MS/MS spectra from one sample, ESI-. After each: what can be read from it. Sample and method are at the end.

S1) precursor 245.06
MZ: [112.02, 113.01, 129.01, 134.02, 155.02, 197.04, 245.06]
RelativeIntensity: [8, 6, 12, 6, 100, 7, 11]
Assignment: [M-H]- of C9H11FN2O5, probably Floxuridine, O=c1[nH]c(=O)n(C2CC(O)C(CO)O2)cc1F.
Chance of each structure for C9H11FN2O5 [M-H]-: Floxuridine, O=c1[nH]c(=O)n(C2CC(O)C(CO)O2)cc1F (0.80); none of these (0.20)

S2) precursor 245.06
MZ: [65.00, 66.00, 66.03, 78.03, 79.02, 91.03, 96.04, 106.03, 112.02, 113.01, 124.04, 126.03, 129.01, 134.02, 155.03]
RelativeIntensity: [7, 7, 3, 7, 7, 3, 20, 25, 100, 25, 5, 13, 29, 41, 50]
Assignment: Tentatively Floxuridine, O=c1[nH]c(=O)n(C2CC(O)C(CO)O2)cc1F (C9H11FN2O5, [M-H]-).
Chance of each structure for C9H11FN2O5 [M-H]-: Floxuridine, O=c1[nH]c(=O)n(C2CC(O)C(CO)O2)cc1F (0.64); O=c1cc(F)n(C2CC(O)C(CO)O2)c(=O)[nH]1 (0.05); none of these (0.31)

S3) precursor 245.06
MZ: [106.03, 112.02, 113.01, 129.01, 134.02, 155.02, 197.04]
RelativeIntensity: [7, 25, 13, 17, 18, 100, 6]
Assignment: [M-H]- of C9H11FN2O5, probably Floxuridine, O=c1[nH]c(=O)n(C2CC(O)C(CO)O2)cc1F.
Chance of each structure for C9H11FN2O5 [M-H]-: Floxuridine, O=c1[nH]c(=O)n(C2CC(O)C(CO)O2)cc1F (0.80); none of these (0.20)

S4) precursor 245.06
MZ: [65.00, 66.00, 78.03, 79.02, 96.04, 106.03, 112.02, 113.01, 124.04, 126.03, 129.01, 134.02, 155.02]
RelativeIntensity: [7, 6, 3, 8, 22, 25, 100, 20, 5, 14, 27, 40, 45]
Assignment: Tentatively Floxuridine, O=c1[nH]c(=O)n(C2CC(O)C(CO)O2)cc1F (C9H11FN2O5, [M-H]-).
Chance of each structure for C9H11FN2O5 [M-H]-: Floxuridine, O=c1[nH]c(=O)n(C2CC(O)C(CO)O2)cc1F (0.65); O=c1cc(F)n(C2CC(O)C(CO)O2)c(=O)[nH]1 (0.05); none of these (0.30)

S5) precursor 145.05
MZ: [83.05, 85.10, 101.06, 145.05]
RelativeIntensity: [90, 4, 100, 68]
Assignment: Best ion formula, uncertain: C6H9O4-.

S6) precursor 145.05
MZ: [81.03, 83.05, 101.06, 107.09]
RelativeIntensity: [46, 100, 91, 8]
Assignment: The ion is C6H9O4-.

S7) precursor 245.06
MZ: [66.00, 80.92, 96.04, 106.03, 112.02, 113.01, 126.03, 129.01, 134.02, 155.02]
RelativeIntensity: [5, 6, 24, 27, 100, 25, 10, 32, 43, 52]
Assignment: Tentatively Floxuridine, O=c1[nH]c(=O)n(C2CC(O)C(CO)O2)cc1F (C9H11FN2O5, [M-H]-).
Chance of each structure for C9H11FN2O5 [M-H]-: Floxuridine, O=c1[nH]c(=O)n(C2CC(O)C(CO)O2)cc1F (0.65); O=c1cc(F)n(C2CC(O)C(CO)O2)c(=O)[nH]1 (0.05); none of these (0.30)

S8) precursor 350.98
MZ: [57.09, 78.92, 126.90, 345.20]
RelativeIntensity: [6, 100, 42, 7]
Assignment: Likely inorganic or metal-containing ion.

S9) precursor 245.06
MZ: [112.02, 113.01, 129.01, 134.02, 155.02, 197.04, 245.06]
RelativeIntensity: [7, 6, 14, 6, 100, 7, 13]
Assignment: [M-H]- of C9H11FN2O5, probably Floxuridine, O=c1[nH]c(=O)n(C2CC(O)C(CO)O2)cc1F.
Chance of each structure for C9H11FN2O5 [M-H]-: Floxuridine, O=c1[nH]c(=O)n(C2CC(O)C(CO)O2)cc1F (0.80); none of these (0.20)

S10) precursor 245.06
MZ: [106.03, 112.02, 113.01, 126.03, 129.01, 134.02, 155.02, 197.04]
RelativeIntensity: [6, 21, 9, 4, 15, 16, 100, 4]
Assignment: [M-H]- of C9H11FN2O5, probably Floxuridine, O=c1[nH]c(=O)n(C2CC(O)C(CO)O2)cc1F.
Chance of each structure for C9H11FN2O5 [M-H]-: Floxuridine, O=c1[nH]c(=O)n(C2CC(O)C(CO)O2)cc1F (0.80); none of these (0.20)

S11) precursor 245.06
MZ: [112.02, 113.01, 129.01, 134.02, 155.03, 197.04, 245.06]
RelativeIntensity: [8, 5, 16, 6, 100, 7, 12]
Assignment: [M-H]- of C9H11FN2O5, probably Floxuridine, O=c1[nH]c(=O)n(C2CC(O)C(CO)O2)cc1F.
Chance of each structure for C9H11FN2O5 [M-H]-: Floxuridine, O=c1[nH]c(=O)n(C2CC(O)C(CO)O2)cc1F (0.80); none of these (0.20)

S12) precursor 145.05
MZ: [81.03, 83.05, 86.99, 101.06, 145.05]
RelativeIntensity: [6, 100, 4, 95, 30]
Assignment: The ion is C6H9O4-.

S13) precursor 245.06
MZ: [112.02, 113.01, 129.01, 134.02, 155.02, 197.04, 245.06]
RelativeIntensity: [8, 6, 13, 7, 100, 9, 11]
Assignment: [M-H]- of C9H11FN2O5, probably Floxuridine, O=c1[nH]c(=O)n(C2CC(O)C(CO)O2)cc1F. Class: Pyrimidine nucleosides.
Chance of each structure for C9H11FN2O5 [M-H]-: Floxuridine, O=c1[nH]c(=O)n(C2CC(O)C(CO)O2)cc1F (0.80); none of these (0.20)

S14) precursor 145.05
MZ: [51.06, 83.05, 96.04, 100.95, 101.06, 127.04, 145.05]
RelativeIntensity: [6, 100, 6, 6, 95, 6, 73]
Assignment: The ion is C6H9O4-.

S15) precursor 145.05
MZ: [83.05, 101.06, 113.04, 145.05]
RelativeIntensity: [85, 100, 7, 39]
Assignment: Best ion formula, uncertain: C6H9O4-.

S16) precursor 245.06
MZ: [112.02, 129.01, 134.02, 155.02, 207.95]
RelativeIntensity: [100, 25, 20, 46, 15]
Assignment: [M-H]- of C9H11FN2O5, probably Floxuridine, O=c1[nH]c(=O)n(C2CC(O)C(CO)O2)cc1F.
Chance of each structure for C9H11FN2O5 [M-H]-: Floxuridine, O=c1[nH]c(=O)n(C2CC(O)C(CO)O2)cc1F (0.71); O=c1[nH]c(=O)n(C2COC(CO)C2O)cc1F (0.08); O=c1[nH]c(=O)n(C2CCOC(CO)O2)cc1F (0.05); none of these (0.16)

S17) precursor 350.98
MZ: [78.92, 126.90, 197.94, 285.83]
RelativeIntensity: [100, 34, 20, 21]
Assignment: Likely inorganic or metal-containing ion.

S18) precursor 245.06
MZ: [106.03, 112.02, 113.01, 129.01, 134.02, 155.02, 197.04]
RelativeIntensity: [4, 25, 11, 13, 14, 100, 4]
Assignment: [M-H]- of C9H11FN2O5, probably Floxuridine, O=c1[nH]c(=O)n(C2CC(O)C(CO)O2)cc1F.
Chance of each structure for C9H11FN2O5 [M-H]-: Floxuridine, O=c1[nH]c(=O)n(C2CC(O)C(CO)O2)cc1F (0.80); none of these (0.20)

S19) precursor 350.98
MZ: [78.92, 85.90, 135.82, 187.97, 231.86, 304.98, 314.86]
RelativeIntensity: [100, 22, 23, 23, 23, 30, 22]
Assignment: Likely inorganic or metal-containing ion.
